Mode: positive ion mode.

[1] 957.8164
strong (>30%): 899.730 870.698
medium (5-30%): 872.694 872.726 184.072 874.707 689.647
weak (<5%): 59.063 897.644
Tentative composition C59H109N2O7+. Another ion of the same compound would help confirm this. It comes off at 579 s.

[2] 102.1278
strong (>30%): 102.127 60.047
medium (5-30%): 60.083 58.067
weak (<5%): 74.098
Tentative composition C6H16N+. It comes off at 582 s.

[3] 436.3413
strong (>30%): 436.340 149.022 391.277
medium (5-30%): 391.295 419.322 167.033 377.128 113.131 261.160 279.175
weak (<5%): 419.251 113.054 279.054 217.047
The ion is C26H46NO4+. This scan alone may not settle the call. It comes off at 582 s.

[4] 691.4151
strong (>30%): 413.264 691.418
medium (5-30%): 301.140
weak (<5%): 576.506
Tentative composition C40H60NaO8+. (p = 0.68). It comes off at 582 s.
Peak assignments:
  691.418 precursor
  413.264 C24H38NaO4+
  301.140 C16H22NaO4+

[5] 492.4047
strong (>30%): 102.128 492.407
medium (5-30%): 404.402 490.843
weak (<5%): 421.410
Tentative composition C30H54NO4+. This scan alone may not settle the call. (p = 0.72). It comes off at 585 s.
Peak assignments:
  492.407 precursor
  102.128 C6H16N+

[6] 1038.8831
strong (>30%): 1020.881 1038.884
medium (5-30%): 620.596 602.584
C62H120NO10+; most likely C62H119NO10 as [M+H]+. No structure assigned. (p = 0.98). It comes off at 585 s.
Peak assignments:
  1038.884 precursor
  1020.881 C62H118NO9+ (H2O lost)
  620.596 C40H78NO3+
  602.584 C40H76NO2+
Structure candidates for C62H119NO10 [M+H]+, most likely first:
  0.30 CCCCCCCCCCCCCC=CC(O)C(COC1OC(CO)C(O)C(O)C1OC(=O)CCCCCCCCCCCCCCC)NC(=O)C(O)CCCCCCCCCCCCCCCCCCCC
  0.06 CCCCCCCCCCCC=CC(O)C(COC1OC(CO)C(O)C(O)C1OC(=O)CCCCCCCCCCCCCCC)NC(=O)C(O)CCCCCCCCCCCCCCCCCCCCCC
  0.64 other

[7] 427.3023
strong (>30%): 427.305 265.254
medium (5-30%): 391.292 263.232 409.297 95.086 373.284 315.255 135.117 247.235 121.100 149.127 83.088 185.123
Tentative composition C24H43O6+. This scan alone may not settle the call. It comes off at 587 s.

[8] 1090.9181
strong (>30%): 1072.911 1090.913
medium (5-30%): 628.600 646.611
Tentatively CCCCCCC=CCCCCCCCCCC(=O)OC1C(OCC(NC(=O)C(O)CCCCCCCCCCCCCCC=CCCCCCCCC)C(O)C=CCCCCCCCCCCC)OC(CO)C(O)C1O or a related isomer (C66H123NO10, [M+H]+). Class: Sphingolipids. (p = 0.53). It comes off at 589 s.
Peak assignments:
  1090.913 precursor
  1072.911 C66H122NO9+ (H2O lost)
  646.611 C42H80NO3+
  628.600 C42H78NO2+
Structure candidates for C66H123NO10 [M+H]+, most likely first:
  0.30 CCCCCCC=CCCCCCCCCCC(=O)OC1C(OCC(NC(=O)C(O)CCCCCCCCCCCCC=CCCCCCCCC)C(O)C=CCCCCCCCCCCCCC)OC(CO)C(O)C1O
  0.05 CCCCCCC=CCCCCCCCCCC(=O)OC1C(OCC(NC(=O)C(O)CCCCCCCCCCCCCCC=CCCCCCCCC)C(O)C=CCCCCCCCCCCC)OC(CO)C(O)C1O
  0.65 other

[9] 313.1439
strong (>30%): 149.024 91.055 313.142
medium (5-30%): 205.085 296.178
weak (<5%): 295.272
[M+H]+ of C19H20O4; probably Benzyl butyl phthalate, CCCCOC(=O)c1ccccc1C(=O)OCc1ccccc1 or a near isomer. (p = 0.72). It comes off at 589 s.
Peak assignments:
  313.142 precursor
  205.085 C12H13O3+
  149.024 C8H5O3+
  91.055 C7H7+
Structure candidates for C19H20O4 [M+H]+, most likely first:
  0.72 Benzyl butyl phthalate, CCCCOC(=O)c1ccccc1C(=O)OCc1ccccc1
  0.28 other

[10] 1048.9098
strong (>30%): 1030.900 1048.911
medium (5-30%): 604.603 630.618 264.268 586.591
Tentative composition C64H122NO9+. (p = 0.89). It comes off at 593 s.
Peak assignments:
  1048.911 precursor
  1030.900 C64H120NO8+ (H2O lost)
  630.618 C42H80NO2+
  604.603 C40H78NO2+
  586.591 C40H76NO+
  264.268 C18H34N+

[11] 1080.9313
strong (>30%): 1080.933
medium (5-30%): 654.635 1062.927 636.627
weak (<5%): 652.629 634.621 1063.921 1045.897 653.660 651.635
Tentatively CCCCCCCCCCCCC=CC(O)C(COC1OC(CO)C(O)C(O)C1OC(=O)CCCCCCCCCCCCCCCCCCCCCCCCCCC)NC(=O)C(O)CCCCCCCCCCCC or a related isomer (C65H125NO10, [M+H]+). (p = 0.52). It comes off at 601 s.
Peak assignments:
  1080.933 precursor
  1062.927 C65H124NO9+ (H2O lost)
  1045.897 C65H121O9+ (H2O + NH3 lost)
  654.635 C41H84NO4+
  653.660 C46H85O+
  636.627 C41H82NO3+

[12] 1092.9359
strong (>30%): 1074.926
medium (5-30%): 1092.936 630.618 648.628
C66H126NO10+; most likely C66H125NO10 as [M+H]+. No structure assigned. (p = 0.99). It comes off at 604 s.
Peak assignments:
  1092.936 precursor
  1074.926 C66H124NO9+ (H2O lost)
  648.628 C42H82NO3+
  630.618 C42H80NO2+
Structure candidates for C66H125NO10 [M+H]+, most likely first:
  0.15 CCCCCCC=CCCCCCCCCCC(=O)OC1C(OCC(NC(=O)C(O)CCCCCCCCCCCCCCCCCCCCCC)C(O)C=CCCCCCCCCCCCCC)OC(CO)C(O)C1O
  0.85 other

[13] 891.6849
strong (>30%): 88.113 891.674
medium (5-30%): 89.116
Tentative composition C55H96KO6+. Another ion of the same compound would help confirm this. It comes off at 606 s.

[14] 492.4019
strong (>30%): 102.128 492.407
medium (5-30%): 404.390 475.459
Tentative composition C30H54NO4+. (p = 0.74). It comes off at 607 s.
Peak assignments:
  492.407 precursor
  404.390 C27H50NO+ (C3H4O3 lost)
  102.128 C6H16N+

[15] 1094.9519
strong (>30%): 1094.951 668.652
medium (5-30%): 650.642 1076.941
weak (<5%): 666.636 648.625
Tentatively CCCCCCCCCCCCCC=CC(O)C(COC1OC(CO)C(O)C(O)C1OC(=O)CCCCCCCCCCCCC)NC(=O)C(O)CCCCCCCCCCCCCCCCCCCCCCCCCC or a related isomer (C66H127NO10, [M+H]+). This scan alone may not settle the call. (p = 0.52). It comes off at 609 s.
Peak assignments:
  1094.951 precursor
  1076.941 C66H126NO9+ (H2O lost)
  668.652 C42H86NO4+
  666.636 C42H84NO4+
  650.642 C42H84NO3+
  648.625 C42H82NO3+

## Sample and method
Species: Mus musculus
Material: sciatic nerve
Strain: C57BL/6
Treatment: control diet
Time: 24 weeks of age
Data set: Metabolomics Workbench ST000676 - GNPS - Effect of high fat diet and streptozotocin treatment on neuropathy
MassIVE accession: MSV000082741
